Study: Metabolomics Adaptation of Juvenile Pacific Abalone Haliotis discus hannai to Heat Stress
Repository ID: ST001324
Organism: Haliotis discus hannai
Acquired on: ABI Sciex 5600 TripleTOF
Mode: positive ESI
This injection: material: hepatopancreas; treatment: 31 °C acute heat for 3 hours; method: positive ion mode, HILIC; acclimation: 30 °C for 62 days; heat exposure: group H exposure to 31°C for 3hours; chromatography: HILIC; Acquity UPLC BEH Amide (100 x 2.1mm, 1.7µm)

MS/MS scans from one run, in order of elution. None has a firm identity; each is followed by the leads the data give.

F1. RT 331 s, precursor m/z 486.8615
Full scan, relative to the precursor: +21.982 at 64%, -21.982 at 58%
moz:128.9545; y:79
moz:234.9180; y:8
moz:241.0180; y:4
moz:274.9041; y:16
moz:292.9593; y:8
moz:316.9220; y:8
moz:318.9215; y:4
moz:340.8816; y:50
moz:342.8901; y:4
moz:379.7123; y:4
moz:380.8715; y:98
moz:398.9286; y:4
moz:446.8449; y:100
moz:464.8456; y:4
Reads as inorganic or metal-containing ion. Estimated probability 0.80.

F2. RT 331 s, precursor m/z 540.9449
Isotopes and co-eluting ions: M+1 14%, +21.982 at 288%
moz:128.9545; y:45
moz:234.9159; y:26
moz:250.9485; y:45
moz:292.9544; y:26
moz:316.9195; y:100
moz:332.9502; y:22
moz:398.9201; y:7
Reads as inorganic or metal-containing ion. Estimated probability 0.80.

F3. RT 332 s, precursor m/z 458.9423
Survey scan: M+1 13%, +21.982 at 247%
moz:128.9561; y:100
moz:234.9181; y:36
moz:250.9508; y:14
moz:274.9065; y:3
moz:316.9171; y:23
Reads as inorganic or metal-containing ion. Estimated probability 0.80.

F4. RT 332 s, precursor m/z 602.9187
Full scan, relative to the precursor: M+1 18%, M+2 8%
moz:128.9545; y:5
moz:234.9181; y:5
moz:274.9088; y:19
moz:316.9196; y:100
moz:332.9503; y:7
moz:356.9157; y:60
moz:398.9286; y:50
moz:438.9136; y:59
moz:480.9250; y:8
Reads as inorganic or metal-containing ion. Estimated probability 0.80.

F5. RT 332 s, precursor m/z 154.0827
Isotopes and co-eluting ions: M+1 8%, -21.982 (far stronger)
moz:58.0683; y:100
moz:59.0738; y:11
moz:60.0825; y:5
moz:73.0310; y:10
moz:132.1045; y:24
No annotation.

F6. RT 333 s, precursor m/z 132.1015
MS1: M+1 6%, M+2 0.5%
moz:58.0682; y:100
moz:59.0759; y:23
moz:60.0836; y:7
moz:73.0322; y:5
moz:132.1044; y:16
Tentative composition C6H14NO2+. This scan alone may not settle the call. Some main peaks are unassigned, so the spectrum may be mixed.

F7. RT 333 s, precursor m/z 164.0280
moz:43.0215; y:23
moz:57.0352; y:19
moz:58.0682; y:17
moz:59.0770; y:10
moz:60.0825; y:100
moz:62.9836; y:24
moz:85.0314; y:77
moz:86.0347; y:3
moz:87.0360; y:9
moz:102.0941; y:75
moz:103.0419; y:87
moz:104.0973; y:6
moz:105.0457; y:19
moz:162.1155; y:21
Unassigned.

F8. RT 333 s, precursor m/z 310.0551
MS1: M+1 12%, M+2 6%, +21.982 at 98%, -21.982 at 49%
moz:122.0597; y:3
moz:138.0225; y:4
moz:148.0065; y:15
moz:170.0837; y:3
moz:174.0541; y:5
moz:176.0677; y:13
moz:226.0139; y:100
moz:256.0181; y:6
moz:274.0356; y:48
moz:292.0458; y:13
Likely formula C8H17NO8S ([M+Na]+, ion C8H17NNaO8S+). Estimated probability 0.78.
Chance of each structure for C8H17NO8S [M+Na]+: O=C(CNCCS(=O)(=O)O)C(O)C(O)C(O)CO: 11%; O=CC(NCCS(=O)(=O)O)C(O)C(O)C(O)CO (in silico): 11%; O=S(=O)(O)CCNC1C(O)OC(CO)C(O)C1O (in silico): 4%; other: 74%
Fragment ions: 138.0225 C3H8NO3S+; 292.0458 C8H15NNaO7S+ loss of H2O

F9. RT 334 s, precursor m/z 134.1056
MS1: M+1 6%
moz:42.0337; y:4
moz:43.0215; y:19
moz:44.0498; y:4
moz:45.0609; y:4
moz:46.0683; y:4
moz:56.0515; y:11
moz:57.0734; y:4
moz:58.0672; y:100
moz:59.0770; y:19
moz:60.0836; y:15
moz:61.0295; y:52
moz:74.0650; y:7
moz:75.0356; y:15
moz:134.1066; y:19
Small ions: 61.0295 C2H5O2+, 58.0672 C3H8N+.

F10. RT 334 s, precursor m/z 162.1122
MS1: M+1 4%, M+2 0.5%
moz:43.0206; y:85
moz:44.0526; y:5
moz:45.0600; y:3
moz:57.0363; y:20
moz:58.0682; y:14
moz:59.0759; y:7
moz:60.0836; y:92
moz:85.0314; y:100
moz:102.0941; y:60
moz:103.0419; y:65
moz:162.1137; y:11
Tentative composition C7H16NO3+. Another ion of the same compound would help confirm this. Some main peaks are unassigned, so the spectrum may be mixed.

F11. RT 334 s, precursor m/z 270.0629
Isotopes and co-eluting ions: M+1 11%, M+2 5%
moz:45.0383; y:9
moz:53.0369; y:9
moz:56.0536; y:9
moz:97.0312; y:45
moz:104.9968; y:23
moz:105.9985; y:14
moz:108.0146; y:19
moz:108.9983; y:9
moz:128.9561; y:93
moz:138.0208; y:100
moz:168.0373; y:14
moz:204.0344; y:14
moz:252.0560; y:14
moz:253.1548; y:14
Tentative composition C8H16NO7S+. Another ion of the same compound would help confirm this.

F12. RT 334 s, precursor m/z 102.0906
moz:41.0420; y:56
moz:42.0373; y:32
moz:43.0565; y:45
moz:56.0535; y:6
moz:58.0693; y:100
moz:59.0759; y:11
Tentative composition C5H12NO+. This spectrum alone may not be enough to confirm it. Some main peaks are unassigned, so the spectrum may be mixed.

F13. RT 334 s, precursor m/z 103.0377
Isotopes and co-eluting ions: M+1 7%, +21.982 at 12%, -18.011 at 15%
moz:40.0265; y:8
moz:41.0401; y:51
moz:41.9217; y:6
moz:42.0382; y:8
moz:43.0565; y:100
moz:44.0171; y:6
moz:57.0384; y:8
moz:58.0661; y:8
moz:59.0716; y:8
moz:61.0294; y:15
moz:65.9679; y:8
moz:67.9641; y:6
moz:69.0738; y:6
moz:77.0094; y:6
Small ions: 61.0294 C2H5O2+.

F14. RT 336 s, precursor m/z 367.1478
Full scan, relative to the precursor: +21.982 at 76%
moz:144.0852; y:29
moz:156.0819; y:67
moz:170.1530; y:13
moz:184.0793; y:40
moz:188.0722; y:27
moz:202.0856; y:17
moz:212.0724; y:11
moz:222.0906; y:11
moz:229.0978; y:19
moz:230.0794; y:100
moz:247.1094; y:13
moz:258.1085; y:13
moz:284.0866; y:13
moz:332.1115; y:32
Tentative composition C17H23N2O7+. Estimated probability 0.61.
Chance of each structure for C17H22N2O7 [M+H]+: 1-beta-D-Glucopyranosyl-L-tryptophan, NC(Cc1cn(C2OC(CO)C(O)C(O)C2O)c2ccccc12)C(=O)O: 30%; Tryptophan 2-C-mannoside, NC(Cc1c(C2OC(CO)C(O)C(O)C2O)[nH]c2ccccc12)C(=O)O: 20%; other: 50%
Fragment ions: 156.0819 C11H10N+; 188.0722 C11H10NO2+; 229.0978 C13H13N2O2+; 247.1094 C13H15N2O3+

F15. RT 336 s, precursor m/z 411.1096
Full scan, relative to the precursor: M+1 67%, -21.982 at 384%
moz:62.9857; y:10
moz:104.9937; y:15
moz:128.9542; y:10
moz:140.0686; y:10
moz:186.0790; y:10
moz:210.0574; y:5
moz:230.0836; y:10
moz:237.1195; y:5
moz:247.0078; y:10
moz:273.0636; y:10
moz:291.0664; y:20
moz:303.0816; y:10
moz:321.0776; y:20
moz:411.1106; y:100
Unassigned.

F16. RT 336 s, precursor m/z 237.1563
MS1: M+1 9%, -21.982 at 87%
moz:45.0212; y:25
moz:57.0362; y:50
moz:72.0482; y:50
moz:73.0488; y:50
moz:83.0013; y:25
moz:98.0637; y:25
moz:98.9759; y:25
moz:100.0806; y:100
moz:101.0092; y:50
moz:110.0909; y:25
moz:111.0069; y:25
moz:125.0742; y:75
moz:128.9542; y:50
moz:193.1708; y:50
No confident match or formula.

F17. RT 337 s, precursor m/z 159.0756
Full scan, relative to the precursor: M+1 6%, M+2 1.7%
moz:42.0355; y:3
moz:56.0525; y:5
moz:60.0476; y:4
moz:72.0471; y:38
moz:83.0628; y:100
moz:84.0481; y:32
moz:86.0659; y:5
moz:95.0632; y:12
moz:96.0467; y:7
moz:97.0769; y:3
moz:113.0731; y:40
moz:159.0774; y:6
Tentative composition C6H11N2O3+. Another ion of the same compound would help confirm this. Some main peaks are unassigned, so the spectrum may be mixed.

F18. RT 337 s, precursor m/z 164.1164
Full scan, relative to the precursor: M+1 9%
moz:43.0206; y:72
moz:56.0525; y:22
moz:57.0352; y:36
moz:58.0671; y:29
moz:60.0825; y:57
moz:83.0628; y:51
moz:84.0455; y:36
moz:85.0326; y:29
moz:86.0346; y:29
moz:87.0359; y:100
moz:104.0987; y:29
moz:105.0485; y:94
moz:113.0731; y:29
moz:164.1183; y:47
Small ions: 60.0825 C3H10N+, 58.0671 C3H8N+.

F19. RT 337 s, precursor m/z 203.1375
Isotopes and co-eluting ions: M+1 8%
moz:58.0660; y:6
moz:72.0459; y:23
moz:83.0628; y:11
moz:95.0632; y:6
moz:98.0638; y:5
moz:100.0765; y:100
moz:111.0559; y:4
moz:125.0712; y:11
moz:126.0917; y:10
[M+H]+ of C9H18N2O3; best candidate, uncertain: N-Acetylisoputreanine, CC(=O)NCCCNCCCC(=O)O. Likely class: Carboxylic acids and derivatives. Estimated probability 0.65.
Chance of each structure for C9H18N2O3 [M+H]+: N-Acetylisoputreanine, CC(=O)NCCCNCCCC(=O)O: 65%; other: 35%
Fragment ions: 58.0660 C3H8N+; 72.0459 C3H6NO+; 100.0765 C5H10NO+; 125.0712 C6H9N2O+ loss of C3H10O2; 126.0917 C7H12NO+ loss of C2H7NO2

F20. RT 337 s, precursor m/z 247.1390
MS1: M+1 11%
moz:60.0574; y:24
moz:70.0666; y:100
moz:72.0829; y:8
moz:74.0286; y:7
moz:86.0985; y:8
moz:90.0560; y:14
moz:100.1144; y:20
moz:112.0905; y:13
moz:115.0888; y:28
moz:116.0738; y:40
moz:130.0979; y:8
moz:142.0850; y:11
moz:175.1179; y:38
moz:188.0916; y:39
Likely formula C9H18N4O4 ([M+H]+, ion C9H19N4O4+). Likely class: Carboxylic acids and derivatives. Estimated probability 0.88.
Chance of each structure for C9H18N4O4 [M+H]+: CC(O)C(=O)NC(CCCNC(=N)N)C(=O)O (in silico): 19%; Octopine, CC(NC(CCCNC(=N)N)C(=O)O)C(=O)O: 4%; other: 77%
Fragment ions: 70.0666 C4H8N+; 72.0829 C4H10N+; 86.0985 C5H12N+; 90.0560 C3H8NO2+; 100.1144 C6H14N+; 115.0888 C5H11N2O+; 130.0979 C5H12N3O+

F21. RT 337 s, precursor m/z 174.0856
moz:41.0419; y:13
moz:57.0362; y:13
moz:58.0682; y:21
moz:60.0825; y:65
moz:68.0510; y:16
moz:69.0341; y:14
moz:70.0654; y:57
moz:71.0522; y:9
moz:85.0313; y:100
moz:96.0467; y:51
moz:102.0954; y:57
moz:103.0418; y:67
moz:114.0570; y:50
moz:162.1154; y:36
Ion formula C6H12N3O3+; adduct and structure open. This scan alone may not settle the call. Some main peaks are unassigned, so the spectrum may be mixed.

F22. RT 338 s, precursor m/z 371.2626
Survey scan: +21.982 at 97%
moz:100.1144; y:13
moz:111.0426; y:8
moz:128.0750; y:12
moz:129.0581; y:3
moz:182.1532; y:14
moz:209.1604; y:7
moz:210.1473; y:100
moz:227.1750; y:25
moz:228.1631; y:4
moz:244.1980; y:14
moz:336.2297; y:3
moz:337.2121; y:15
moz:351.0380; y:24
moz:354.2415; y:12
Tentatively N'-[6-[(6-amino-6-oxohexanoyl)amino]hexyl]hexanediamide, NC(=O)CCCCC(=O)NCCCCCCNC(=O)CCCCC(N)=O or a related isomer (C18H34N4O4, [M+H]+). Estimated probability 0.53.
Chance of each structure for C18H34N4O4 [M+H]+: N'-[6-[(6-amino-6-oxohexanoyl)amino]hexyl]hexanediamide, NC(=O)CCCCC(=O)NCCCCCCNC(=O)CCCCC(N)=O: 44%; other: 56%
Fragment ions: 100.1144 C6H14N+; 209.1604 C7H21N4O3+; 210.1473 C7H20N3O4+; 227.1750 C12H23N2O2+; 354.2415 C18H32N3O4+ loss of NH3

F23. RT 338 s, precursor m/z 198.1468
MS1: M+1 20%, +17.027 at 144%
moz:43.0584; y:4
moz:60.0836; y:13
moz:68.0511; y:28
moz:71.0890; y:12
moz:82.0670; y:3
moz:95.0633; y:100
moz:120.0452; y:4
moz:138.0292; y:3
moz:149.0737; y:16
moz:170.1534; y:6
Tentative composition C11H20NO2+. Another ion of the same compound would help confirm this. Some main peaks are unassigned, so the spectrum may be mixed.

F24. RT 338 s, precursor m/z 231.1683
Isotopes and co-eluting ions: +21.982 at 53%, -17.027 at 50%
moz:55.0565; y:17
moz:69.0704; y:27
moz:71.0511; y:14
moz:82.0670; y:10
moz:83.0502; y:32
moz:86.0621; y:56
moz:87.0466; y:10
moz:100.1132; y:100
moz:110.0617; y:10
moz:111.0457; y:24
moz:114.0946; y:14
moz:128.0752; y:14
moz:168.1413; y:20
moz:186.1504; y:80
Neutral losses: CH3NO to 186.1504. Candidate ion formulas, none certain: C11H23N2O3+ (66% of fragment height).

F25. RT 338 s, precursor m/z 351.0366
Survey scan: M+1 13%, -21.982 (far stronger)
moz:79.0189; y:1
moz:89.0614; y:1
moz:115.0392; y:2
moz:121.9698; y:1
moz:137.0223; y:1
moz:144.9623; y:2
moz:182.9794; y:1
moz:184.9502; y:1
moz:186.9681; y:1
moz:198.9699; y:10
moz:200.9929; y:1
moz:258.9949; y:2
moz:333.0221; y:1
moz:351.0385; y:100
Small ions: 89.0614 C4H9O2+, 79.0189 C5H3O+.

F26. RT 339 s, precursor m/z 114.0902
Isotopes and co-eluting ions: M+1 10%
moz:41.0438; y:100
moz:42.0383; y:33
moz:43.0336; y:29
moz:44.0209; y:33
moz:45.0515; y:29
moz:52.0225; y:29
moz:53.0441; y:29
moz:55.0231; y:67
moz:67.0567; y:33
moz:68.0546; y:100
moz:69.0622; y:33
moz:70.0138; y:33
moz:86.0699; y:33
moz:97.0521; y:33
Tentative composition C6H12NO+. May be an in-source fragment. Some main peaks are unassigned, so the spectrum may be mixed.

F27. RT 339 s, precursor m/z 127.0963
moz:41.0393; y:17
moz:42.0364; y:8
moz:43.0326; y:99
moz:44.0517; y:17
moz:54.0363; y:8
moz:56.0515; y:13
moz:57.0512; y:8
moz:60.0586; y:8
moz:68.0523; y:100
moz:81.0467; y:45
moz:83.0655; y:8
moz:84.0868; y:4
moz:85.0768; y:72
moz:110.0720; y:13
Neutral losses: NH3 to 110.0720.

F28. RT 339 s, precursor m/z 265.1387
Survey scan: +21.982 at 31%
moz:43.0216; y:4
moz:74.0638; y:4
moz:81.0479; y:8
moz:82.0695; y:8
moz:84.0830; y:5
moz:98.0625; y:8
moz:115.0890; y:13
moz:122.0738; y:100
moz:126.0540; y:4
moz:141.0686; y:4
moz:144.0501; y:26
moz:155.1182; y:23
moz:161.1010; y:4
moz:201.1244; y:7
Tentative composition C10H21N2O6+. This spectrum alone may not be enough to confirm it. Estimated probability 0.66.
Fragment ions: 84.0830 C5H10N+; 115.0890 C5H11N2O+; 155.1182 C8H15N2O+; 201.1244 C9H17N2O3+ loss of CH2O2 + H2O

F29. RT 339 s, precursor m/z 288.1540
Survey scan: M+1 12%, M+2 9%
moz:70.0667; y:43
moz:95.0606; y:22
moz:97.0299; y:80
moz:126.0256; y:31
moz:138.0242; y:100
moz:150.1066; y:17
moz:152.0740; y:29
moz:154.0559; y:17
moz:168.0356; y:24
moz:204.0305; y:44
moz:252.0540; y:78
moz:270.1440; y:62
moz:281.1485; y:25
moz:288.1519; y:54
Small ions: 70.0667 C4H8N+.
